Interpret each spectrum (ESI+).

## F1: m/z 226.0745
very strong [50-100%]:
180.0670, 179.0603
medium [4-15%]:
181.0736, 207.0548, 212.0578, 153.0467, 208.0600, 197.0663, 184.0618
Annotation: Probably not a sample metabolite as such: calcium adduct ion, CaC6H18O6+. A better scan would help confirm this. RT = 216 s

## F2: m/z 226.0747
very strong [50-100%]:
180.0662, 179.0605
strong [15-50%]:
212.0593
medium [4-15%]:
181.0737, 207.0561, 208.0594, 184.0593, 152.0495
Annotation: Probably not a sample metabolite as such: calcium adduct ion, CaC6H18O6+. A better scan would help confirm this. RT = 218 s

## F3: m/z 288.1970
very strong [50-100%]:
270.1849 [C18H24NO+], 198.0921, 159.0675
strong [15-50%]:
186.0842, 188.0695 [C11H10NO2+], 286.1772, 172.0751 [C11H10NO+], 162.0536 [C9H8NO2+], 175.0611, 272.1665 [C17H22NO2+]
medium [4-15%]:
160.0734, 271.1824, 158.0627, 196.7747, 203.0107, 199.0920, 183.0678, 187.0972, 176.0684, 184.0714, 196.0722, 130.0687
Annotation: Ion formula probably C18H26NO2+. Likely class: Quinolines and derivatives. RT = 220 s

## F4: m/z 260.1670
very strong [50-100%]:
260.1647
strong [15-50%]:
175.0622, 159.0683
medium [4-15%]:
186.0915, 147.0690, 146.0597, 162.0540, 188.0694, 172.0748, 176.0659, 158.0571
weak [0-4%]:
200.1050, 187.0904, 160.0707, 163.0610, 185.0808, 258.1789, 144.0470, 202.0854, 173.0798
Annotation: Probably not a sample metabolite as such: calcium adduct ion, CaC15H26N+. RT = 224 s

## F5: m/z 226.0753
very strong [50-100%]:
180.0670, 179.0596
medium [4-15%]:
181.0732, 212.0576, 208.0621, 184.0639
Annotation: Probably not a sample metabolite as such: calcium adduct ion, CaC6H18O6+. A better scan would help confirm this. RT = 224 s

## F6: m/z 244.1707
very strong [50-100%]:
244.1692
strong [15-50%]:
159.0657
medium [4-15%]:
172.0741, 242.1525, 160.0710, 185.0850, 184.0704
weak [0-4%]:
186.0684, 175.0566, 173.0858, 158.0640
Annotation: The ion is C16H22NO+. A better scan would help confirm this. RT = 224 s

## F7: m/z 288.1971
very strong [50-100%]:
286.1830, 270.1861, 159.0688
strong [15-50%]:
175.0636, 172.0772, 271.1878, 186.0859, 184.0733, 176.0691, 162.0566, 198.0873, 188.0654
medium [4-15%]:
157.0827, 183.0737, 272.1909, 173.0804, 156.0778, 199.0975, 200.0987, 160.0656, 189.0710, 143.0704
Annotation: Ion formula probably C18H26NO2+. RT = 225 s

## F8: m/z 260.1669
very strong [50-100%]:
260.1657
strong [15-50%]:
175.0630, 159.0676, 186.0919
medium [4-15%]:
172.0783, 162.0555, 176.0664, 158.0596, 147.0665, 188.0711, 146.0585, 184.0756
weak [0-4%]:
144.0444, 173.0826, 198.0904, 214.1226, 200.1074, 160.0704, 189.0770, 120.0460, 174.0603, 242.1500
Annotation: Probably not a sample metabolite as such: calcium adduct ion, CaC15H26N+. RT = 226 s

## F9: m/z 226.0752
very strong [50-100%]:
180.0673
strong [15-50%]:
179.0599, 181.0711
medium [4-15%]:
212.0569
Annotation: Probably not a sample metabolite as such: calcium adduct ion, CaC6H18O6+. A better scan would help confirm this. RT = 226 s

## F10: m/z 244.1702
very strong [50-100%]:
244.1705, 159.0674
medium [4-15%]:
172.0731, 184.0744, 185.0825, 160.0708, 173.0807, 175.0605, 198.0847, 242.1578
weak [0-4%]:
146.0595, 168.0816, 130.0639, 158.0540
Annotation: Likely HHQ, CCCCCCCc1cc(=O)c2ccccc2[nH]1 (C16H21NO, [M+H]+). RT = 226 s

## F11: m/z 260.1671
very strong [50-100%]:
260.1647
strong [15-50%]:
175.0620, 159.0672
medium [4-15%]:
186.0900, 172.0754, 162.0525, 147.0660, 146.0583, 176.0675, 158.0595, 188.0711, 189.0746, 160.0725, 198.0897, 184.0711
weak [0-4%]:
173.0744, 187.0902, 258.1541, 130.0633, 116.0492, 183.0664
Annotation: Probably not a sample metabolite as such: calcium adduct ion, CaC15H26N+. RT = 228 s

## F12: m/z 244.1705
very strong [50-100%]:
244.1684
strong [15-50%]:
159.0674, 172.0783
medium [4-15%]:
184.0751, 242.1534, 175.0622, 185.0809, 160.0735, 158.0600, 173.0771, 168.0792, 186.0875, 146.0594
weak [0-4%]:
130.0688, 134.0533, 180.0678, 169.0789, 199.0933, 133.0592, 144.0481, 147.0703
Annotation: [M+H]+ of C16H21NO: HHQ, CCCCCCCc1cc(=O)c2ccccc2[nH]1. RT = 229 s

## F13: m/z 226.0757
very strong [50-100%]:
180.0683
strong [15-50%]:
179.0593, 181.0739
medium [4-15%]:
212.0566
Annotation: Probably not a sample metabolite as such: calcium adduct ion, CaC6H18O6+. A better scan would help confirm this. RT = 230 s

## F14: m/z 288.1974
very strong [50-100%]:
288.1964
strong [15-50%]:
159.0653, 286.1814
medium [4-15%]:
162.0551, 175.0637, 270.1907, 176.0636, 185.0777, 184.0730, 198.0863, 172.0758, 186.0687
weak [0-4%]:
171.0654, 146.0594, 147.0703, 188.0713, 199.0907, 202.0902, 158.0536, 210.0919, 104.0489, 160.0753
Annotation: The ion is C18H26NO2+. RT = 231 s

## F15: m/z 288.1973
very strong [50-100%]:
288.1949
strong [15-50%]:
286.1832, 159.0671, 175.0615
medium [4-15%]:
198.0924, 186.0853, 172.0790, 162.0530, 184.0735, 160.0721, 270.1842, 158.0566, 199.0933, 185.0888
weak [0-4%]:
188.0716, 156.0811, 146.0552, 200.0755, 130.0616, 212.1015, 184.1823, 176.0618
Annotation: The ion is C18H26NO2+. RT = 233 s

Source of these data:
Species: Pseudomonas aeruginosa
Acquired on: microTOF LC
Genotype: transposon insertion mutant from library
Extract: ethyl acetate/methanol
Strain: PA14
Data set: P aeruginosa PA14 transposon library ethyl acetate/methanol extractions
Keywords: proteomics
